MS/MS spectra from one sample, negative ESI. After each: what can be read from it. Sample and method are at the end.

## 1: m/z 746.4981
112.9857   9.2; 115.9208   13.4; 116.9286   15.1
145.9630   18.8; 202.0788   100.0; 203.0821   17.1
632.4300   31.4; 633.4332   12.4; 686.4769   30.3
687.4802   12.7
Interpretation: Precursor loses C2H4O2 to 686.4769.

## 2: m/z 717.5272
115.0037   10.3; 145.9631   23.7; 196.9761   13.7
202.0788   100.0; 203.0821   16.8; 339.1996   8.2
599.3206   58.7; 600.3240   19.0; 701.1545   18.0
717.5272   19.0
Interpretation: Composition C39H75NO8P-; not identified further. What was isolated is the M+1 isotope of that ion.

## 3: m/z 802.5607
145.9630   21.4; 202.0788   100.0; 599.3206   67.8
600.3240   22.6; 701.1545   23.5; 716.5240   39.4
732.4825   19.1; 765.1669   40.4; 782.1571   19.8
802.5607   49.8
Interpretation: Composition C43H81NO10P-; not identified further. A better scan would help confirm this.

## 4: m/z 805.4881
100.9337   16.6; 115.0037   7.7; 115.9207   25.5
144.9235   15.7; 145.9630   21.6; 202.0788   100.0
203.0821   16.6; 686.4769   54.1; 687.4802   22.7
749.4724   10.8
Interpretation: Ion formula probably C41H74O13P-. A better scan would help confirm this.

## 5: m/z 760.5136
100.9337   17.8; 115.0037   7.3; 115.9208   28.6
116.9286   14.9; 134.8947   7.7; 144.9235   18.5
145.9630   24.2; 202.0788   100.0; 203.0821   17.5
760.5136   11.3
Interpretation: Composition C40H75NO10P-; not identified further. A better scan would help confirm this. Some main peaks are unassigned, so the spectrum may be mixed.

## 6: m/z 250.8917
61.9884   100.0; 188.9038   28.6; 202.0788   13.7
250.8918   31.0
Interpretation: Likely inorganic or metal-containing ion.

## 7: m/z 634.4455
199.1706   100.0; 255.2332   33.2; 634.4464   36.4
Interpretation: Peaks explained: 255.2332 C16H31O2-, 199.1706 C12H23O2-. Likely formula C33H66NO8P ([M-H]-, ion C33H65NO8P-). Class: Glycerophospholipids.

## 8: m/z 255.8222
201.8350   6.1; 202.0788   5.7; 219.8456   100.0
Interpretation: Likely inorganic or metal-containing ion.

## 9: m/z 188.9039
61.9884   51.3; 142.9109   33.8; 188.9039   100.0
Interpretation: Likely inorganic or metal-containing ion.

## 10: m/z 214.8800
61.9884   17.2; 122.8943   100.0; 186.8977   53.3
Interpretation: Likely inorganic or metal-containing ion.

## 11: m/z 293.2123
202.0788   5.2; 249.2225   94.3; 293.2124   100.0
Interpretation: Likely formula C18H30O3 ([M-H]-, ion C18H29O3-).

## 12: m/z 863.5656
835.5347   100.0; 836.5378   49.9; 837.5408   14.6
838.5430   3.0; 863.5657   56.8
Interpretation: Likely formula C45H85O13P ([M-H]-, ion C45H84O13P-). Class: Glycerophospholipids. A better scan would help confirm this.

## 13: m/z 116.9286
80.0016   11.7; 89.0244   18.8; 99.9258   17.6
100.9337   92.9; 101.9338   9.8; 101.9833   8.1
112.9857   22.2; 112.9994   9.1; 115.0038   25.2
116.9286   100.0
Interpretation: No annotation.

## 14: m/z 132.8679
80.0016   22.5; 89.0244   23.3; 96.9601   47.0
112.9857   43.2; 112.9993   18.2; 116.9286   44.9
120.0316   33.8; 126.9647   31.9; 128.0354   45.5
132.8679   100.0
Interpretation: Unassigned.

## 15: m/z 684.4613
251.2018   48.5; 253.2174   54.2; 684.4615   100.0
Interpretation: Assigned ions: 253.2174 C16H29O2-, 251.2018 C16H27O2-. Likely formula C37H68NO8P ([M-H]-, ion C37H67NO8P-). Class: Glycerophospholipids.

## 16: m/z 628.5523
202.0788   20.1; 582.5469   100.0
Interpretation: Composition C37H74NO6-; not identified further. Class: Sphingolipids. A better scan would help confirm this.

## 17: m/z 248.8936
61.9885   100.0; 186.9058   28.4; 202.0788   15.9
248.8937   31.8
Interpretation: Likely inorganic or metal-containing ion.

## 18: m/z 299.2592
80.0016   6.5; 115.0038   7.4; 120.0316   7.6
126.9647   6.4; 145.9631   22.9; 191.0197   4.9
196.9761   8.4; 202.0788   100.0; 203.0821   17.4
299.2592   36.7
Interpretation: Ion formula probably C18H35O3-. Some main peaks are unassigned, so the spectrum may be mixed.

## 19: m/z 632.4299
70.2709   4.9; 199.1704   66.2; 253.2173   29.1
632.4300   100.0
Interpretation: Likely formula C33H64NO8P ([M-H]-, ion C33H63NO8P-). Class: Glycerophospholipids.

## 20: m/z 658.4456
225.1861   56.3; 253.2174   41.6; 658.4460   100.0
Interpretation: Probably PE 30:2, C35H66NO8P, as [M-H]-.

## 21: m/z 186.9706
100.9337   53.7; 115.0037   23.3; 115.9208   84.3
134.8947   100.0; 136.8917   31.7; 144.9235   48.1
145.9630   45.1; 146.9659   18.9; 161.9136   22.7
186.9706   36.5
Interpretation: Likely inorganic or metal-containing ion.

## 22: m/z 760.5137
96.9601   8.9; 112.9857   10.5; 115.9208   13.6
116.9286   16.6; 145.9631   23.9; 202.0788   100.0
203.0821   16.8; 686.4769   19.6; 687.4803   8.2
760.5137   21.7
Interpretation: Composition C40H75NO10P-; not identified further. Class: Glycerophospholipids. A better scan would help confirm this.

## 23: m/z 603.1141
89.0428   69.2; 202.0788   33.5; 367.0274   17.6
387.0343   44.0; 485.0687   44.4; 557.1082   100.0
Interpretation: Ranked ion formulas (unconfirmed): C23H27N2O15S- 0.09. Precursor loses CH2O2 to 557.1082.

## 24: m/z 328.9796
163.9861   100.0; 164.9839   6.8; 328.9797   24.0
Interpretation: Composition C12H9O7S2-; not identified further. A better scan would help confirm this. Some main peaks are unassigned, so the spectrum may be mixed.

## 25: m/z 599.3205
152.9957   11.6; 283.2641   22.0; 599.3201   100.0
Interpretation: Tentatively the lipid LPI 18:0 (C27H53O12P, [M-H]-).
